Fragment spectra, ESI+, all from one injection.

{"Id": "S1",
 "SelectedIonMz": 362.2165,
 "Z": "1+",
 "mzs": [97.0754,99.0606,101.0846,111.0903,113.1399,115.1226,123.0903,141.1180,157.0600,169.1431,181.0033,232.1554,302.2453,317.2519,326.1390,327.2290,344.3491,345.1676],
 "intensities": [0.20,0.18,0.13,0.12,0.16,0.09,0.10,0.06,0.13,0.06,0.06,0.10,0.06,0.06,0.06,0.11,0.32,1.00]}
The ion is C17H32NO7+. A better scan would help confirm this. Observed at 521 s.

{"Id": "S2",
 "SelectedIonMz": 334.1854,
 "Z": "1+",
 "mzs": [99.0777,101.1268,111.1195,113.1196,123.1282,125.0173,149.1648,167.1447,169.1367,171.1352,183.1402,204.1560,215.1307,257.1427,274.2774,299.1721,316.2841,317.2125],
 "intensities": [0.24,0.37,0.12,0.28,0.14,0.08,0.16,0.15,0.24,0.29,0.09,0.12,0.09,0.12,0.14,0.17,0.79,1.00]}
The ion is C15H28NO7+. A better scan would help confirm this. Observed at 522 s.

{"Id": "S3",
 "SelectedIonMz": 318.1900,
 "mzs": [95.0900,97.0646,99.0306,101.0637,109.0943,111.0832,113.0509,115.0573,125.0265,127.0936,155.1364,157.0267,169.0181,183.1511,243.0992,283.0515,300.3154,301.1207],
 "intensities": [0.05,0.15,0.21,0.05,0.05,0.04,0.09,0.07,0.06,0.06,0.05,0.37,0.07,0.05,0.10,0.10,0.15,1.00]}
The ion is C15H28NO6+. A better scan would help confirm this. Some main peaks are unassigned, so the spectrum may be mixed. Observed at 523 s.

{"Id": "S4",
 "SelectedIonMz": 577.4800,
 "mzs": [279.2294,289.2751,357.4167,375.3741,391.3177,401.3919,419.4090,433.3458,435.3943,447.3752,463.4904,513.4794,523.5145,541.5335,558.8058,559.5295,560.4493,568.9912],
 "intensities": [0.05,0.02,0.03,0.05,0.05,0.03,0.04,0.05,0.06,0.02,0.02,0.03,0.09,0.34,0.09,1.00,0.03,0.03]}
The ion is C36H65O5+. A better scan would help confirm this. Some main peaks are unassigned, so the spectrum may be mixed. Observed at 524 s.

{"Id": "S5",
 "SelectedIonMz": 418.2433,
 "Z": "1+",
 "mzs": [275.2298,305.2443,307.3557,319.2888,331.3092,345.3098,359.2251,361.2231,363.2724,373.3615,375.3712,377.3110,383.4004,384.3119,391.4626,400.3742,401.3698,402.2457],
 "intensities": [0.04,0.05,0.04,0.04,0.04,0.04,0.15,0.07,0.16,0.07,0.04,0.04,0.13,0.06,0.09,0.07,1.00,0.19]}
Tentative composition C20H36NO8+. A better scan would help confirm this. Some main peaks are unassigned, so the spectrum may be mixed. Observed at 527 s.

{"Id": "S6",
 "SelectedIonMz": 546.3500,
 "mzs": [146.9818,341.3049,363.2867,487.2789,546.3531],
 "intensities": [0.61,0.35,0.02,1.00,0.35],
 "ion": ["C2H5NaO4P+","C21H41O3+","","C23H45NaO7P+ (C3H9N lost)","precursor"]}
Likely the lipid LPC 18:0 (C26H54NO7P, [M+Na]+). Estimated probability 0.74. Observed at 529 s.

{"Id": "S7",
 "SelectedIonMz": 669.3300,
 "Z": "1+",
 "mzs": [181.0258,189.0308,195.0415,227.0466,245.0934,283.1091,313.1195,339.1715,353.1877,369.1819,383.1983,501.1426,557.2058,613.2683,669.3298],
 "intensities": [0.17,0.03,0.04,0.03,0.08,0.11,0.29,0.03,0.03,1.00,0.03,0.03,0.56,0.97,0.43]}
Mass differences fit C4H8 to 613.2683. Tentative formulas, best first: C41H46N2NaO5+ (score 0.12, explains 100%). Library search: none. Observed at 541 s.

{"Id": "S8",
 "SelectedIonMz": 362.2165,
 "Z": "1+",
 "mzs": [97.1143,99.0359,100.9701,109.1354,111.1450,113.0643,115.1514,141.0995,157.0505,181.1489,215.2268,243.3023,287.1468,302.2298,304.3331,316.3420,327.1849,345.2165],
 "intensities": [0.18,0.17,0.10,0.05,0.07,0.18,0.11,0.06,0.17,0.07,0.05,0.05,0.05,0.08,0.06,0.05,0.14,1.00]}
The ion is C17H32NO7+. A better scan would help confirm this. Observed at 543 s.

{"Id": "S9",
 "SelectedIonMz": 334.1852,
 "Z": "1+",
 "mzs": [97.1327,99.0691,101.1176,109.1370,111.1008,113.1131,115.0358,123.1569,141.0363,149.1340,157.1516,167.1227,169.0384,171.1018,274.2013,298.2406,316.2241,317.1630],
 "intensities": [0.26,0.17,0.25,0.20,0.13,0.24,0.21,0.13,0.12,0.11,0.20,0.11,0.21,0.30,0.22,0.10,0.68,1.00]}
Fragments with one fitting formula: 171.1018 C9H15O3+. No formula scored well. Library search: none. Observed at 544 s.

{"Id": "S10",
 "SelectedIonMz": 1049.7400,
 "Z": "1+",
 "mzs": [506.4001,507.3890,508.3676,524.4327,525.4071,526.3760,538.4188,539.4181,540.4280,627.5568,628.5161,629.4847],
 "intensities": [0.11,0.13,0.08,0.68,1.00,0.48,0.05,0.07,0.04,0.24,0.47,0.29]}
Tentative composition C52H109N2O14P2+. What was isolated is the M+2 isotope of that ion. Observed at 552 s.

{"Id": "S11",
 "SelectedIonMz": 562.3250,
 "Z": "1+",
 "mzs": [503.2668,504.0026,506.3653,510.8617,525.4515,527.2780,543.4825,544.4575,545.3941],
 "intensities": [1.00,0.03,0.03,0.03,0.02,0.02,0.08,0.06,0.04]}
The ion is C26H54KNO7P+. A better scan would help confirm this. Some main peaks are unassigned, so the spectrum may be mixed. Observed at 553 s.

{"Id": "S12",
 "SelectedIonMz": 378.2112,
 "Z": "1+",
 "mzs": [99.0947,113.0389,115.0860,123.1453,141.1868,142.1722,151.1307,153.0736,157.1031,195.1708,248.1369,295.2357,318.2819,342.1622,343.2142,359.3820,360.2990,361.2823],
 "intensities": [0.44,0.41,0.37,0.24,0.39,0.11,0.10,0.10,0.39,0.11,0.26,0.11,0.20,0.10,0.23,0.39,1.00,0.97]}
Fragments with one fitting formula: 115.0860 C5H11N2O+, 113.0389 C9H5+. No formula scored well. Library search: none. Observed at 556 s.

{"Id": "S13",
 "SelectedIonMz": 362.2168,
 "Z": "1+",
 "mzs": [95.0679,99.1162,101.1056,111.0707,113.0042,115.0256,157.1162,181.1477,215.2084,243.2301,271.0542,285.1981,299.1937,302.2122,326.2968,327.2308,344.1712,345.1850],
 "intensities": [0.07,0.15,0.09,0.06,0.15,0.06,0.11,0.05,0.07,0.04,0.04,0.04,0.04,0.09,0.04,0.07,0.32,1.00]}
The ion is C17H32NO7+. A better scan would help confirm this. Observed at 567 s.

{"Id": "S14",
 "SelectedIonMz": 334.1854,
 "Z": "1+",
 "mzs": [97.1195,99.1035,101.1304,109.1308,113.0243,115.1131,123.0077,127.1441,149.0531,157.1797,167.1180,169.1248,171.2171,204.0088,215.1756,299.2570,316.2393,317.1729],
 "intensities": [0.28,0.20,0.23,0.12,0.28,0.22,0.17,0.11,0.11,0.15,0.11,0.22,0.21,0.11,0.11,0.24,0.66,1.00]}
Fragments with one fitting formula: 167.1180 C9H15N2O+. No formula scored well. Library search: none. Observed at 568 s.

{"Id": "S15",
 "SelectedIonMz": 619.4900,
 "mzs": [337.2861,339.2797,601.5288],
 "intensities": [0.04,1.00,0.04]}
Tentative composition C36H68NaO6+. A better scan would help confirm this. Observed at 570 s.

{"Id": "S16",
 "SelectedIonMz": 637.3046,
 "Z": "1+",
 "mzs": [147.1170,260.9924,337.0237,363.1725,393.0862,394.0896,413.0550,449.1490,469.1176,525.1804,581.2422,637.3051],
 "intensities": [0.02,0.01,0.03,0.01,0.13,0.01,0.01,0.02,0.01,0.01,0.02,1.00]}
Mass differences fit C4H8 to 581.2422. Fragments with one fitting formula: 147.1170 C11H15+. No formula scored well. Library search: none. Observed at 579 s.

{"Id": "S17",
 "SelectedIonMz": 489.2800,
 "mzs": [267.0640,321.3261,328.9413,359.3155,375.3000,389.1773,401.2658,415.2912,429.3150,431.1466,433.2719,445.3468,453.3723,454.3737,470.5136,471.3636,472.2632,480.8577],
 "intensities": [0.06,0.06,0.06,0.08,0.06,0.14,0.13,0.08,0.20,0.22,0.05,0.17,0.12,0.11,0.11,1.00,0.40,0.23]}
Tentative composition C26H42NaO7+. A better scan would help confirm this. Observed at 585 s.

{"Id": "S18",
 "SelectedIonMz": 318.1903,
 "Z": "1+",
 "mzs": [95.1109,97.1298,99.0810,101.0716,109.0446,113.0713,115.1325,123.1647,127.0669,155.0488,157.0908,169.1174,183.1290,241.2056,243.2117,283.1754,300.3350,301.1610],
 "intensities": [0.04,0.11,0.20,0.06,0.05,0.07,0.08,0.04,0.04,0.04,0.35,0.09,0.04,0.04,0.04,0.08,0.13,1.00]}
Tentative composition C15H28NO6+. A better scan would help confirm this. Observed at 586 s.

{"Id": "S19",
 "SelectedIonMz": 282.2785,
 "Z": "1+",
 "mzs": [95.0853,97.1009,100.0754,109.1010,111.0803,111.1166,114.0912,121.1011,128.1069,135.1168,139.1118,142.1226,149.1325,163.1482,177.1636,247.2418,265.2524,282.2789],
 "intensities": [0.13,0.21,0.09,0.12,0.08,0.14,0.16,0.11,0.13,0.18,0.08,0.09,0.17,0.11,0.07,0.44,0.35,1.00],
 "ion": ["C7H11+ (C11H25NO lost)","C7H13+ (C11H23NO lost)","C5H10NO+ (C13H26 lost)","C8H13+ (C10H23NO lost)","C7H11O+ (C11H25N lost)","C8H15+ (C10H21NO lost)","C6H12NO+ (C12H24 lost)","C9H13+ (C9H23NO lost)","C7H14NO+ (C11H22 lost)","C10H15+ (C8H21NO lost)","C9H15O+ (C9H21N lost)","C8H16NO+ (C10H20 lost)","C11H17+ (C7H19NO lost)","","","C18H31+ (H2O + NH3 lost)","C18H33O+ (NH3 lost)","precursor"]}
Tentatively the lipid FA 18:1 amide (C18H35NO, [M+H]+). Estimated probability 0.50. Observed at 594 s.

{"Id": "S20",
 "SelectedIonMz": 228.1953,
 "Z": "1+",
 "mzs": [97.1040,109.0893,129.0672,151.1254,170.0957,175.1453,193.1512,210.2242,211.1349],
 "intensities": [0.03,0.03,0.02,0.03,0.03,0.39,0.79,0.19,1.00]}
Tentative composition C13H26NO2+. Some main peaks are unassigned, so the spectrum may be mixed. Observed at 596 s.

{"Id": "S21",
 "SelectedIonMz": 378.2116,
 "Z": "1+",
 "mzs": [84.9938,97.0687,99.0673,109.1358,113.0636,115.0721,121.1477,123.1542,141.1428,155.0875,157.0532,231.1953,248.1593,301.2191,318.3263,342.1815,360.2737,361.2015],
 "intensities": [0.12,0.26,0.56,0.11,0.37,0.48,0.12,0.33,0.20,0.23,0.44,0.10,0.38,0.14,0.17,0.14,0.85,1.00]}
Tentative composition C17H32NO8+. A better scan would help confirm this. Observed at 598 s.

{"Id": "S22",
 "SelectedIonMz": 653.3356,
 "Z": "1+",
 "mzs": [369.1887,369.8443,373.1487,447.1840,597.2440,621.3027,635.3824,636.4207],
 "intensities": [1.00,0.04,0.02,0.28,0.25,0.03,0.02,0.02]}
Tentative formulas, best first: C30H53O15+ (score 0.52, explains 56%). The first would be C30H52O15 as [M+H]+. Under C30H53O15+: main product ions: 447.1840 C20H31O11+, 369.1887 C19H29O7+. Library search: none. Observed at 599 s.

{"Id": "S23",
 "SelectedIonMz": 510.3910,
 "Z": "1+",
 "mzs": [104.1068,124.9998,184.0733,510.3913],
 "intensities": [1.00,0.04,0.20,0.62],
 "ion": ["C5H14NO+","","C5H15NO4P+","precursor"]}
Likely the lipid LPC O-18:0 (C26H56NO6P, [M+H]+). Estimated probability 0.75. Observed at 607 s.

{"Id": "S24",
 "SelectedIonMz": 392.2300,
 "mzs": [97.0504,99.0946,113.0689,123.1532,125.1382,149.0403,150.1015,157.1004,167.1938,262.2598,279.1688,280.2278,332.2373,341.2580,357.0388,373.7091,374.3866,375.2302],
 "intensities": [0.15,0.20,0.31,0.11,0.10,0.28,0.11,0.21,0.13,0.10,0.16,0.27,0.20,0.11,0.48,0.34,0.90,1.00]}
Fragments with one fitting formula: 157.1004 C12H13+, 97.0504 C3H5N4+. No formula scored well. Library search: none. Observed at 622 s.

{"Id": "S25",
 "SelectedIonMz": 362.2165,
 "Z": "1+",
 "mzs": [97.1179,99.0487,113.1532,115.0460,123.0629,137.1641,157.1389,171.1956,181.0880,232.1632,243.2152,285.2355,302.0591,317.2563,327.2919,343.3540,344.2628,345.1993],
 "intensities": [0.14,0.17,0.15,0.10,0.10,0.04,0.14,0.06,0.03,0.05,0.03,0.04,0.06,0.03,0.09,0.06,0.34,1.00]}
The ion is C17H32NO7+. A better scan would help confirm this. Observed at 627 s.

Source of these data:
MS platform: LTQ Velos ETD
Preparation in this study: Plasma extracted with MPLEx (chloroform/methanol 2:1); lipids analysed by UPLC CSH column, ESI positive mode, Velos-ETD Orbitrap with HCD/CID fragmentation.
Method: LC-MS/MS lipidomics, positive mode
Run type: pooled QC
Dataset: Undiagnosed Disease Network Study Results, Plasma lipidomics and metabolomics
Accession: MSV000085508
